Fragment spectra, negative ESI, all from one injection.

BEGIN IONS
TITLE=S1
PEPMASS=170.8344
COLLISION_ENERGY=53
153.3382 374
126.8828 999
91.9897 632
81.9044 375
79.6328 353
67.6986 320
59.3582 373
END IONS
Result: Likely inorganic or metal-containing ion. A better scan would help confirm this. Confidence 0.78. Observed at 25.6 min.

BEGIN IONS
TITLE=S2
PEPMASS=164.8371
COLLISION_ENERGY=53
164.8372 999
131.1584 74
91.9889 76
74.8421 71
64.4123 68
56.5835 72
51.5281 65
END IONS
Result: Likely inorganic or metal-containing ion. A better scan would help confirm this. Confidence 0.78. Observed at 25.7 min.

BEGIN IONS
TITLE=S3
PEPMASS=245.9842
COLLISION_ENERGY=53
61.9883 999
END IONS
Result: Formula candidates: C4H9NO7PS-, score 0.25. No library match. Observed at 25.7 min.

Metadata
Species: Mus musculus
Acquired on: Thermo Q Exactive Orbitrap
Dose: 3 µg per mouse
Treatment: intracerebroventricular leptin
Time: 4 h after injection
Material: duodenum intestinal content
This injection: treatment group: Leptin; sample source: Intestinal content
Data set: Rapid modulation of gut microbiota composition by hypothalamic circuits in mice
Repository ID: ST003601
